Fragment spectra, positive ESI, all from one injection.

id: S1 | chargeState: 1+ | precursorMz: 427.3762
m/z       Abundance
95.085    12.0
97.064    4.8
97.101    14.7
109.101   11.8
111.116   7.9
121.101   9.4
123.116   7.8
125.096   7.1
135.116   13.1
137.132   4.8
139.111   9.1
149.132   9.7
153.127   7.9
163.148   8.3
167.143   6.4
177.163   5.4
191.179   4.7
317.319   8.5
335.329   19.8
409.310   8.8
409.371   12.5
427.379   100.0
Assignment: Formula candidates: C26H51O4+ (score 0.77, explains 89%). If right, neutral C26H50O4, [M+H]+. Under C26H51O4+: main product ions: 335.329 C23H43O+, 317.319 C23H41+, 191.179 C14H23+, 177.163 C13H21+, 167.143 C11H19O+, 163.148 C12H19+, 153.127 C10H17O+, 149.132 C11H17+, 139.111 C9H15O+, 137.132 C10H17+, 135.116 C10H15+, 125.096 C8H13O+, 123.116 C9H15+, 121.101 C9H13+, 111.116 C8H15+, 109.101 C8H13+, 97.101 C7H13+, 97.064 C6H9O+, 95.085 C7H11+. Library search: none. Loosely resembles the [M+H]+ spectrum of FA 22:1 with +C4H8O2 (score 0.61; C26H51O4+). It comes off at 9.9 min.

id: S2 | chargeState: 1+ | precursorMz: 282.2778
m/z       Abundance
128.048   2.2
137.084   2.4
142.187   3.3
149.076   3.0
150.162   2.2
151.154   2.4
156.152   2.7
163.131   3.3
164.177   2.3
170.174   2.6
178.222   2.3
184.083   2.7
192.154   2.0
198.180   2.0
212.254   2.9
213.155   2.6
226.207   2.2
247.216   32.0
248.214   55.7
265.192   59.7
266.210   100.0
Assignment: Tentative composition C18H36NO+. This scan alone may not settle the call. Some main peaks are unassigned, so the spectrum may be mixed. It comes off at 9.9 min.

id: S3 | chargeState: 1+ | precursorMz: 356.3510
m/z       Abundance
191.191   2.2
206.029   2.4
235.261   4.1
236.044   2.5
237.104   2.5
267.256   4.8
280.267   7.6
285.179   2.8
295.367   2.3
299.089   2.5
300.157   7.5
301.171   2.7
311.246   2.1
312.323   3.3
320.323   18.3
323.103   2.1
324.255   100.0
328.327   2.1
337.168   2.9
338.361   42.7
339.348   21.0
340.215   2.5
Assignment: Tentative composition C22H46NO2+. It comes off at 9.9 min.

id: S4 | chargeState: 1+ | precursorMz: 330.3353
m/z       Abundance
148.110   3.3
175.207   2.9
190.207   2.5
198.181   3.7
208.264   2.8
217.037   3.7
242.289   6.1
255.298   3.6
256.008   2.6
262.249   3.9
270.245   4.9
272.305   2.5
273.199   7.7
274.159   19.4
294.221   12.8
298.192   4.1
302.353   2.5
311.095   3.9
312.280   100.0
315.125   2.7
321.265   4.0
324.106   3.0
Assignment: Tentative composition C20H44NO2+. It comes off at 10.0 min.

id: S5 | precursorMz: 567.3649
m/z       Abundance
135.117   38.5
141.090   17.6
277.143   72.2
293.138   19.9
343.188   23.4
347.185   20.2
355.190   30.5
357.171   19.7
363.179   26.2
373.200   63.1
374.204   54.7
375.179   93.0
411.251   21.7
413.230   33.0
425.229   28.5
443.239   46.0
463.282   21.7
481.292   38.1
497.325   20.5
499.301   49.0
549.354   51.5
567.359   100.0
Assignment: Losses from the precursor: H2O to 549.354, C5H8 to 499.301. By mass alone: 135.117 C10H15+. Formula candidates: C33H52NaO6+ (score 0.37, explains 96%). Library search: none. It comes off at 10.0 min.

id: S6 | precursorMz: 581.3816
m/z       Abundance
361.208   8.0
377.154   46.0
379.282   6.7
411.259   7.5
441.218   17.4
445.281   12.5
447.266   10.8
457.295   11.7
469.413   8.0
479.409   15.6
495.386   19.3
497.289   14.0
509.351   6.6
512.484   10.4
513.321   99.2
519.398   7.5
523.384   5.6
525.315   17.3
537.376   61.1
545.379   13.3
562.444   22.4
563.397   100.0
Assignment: Tentative composition C36H53O6+. This scan alone may not settle the call. Some main peaks are unassigned, so the spectrum may be mixed. It comes off at 10.0 min.

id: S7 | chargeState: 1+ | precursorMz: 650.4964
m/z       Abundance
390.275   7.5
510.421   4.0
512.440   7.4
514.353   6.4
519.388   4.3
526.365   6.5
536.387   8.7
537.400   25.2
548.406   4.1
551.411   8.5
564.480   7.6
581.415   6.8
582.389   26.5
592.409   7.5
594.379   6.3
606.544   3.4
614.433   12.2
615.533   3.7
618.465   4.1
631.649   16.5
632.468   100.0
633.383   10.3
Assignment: Tentative composition C38H68NO7+. This scan alone may not settle the call. It comes off at 10.0 min.

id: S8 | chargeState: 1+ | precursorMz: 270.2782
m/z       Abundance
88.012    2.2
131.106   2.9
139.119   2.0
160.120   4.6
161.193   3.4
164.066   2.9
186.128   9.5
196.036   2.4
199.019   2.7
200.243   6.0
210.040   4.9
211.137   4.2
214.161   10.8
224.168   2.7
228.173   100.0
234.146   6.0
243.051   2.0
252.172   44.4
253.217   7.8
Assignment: Tentative composition C17H36NO+. This scan alone may not settle the call. Some main peaks are unassigned, so the spectrum may be mixed. It comes off at 10.0 min.

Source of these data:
Source given for the study: soil microbial community
MS platform: LTQ Orbitrap Velos Pro
Method: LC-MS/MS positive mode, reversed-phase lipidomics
Time: 20 min after wet-up
Treatment: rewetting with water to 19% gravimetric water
Material: arid grassland soil
Data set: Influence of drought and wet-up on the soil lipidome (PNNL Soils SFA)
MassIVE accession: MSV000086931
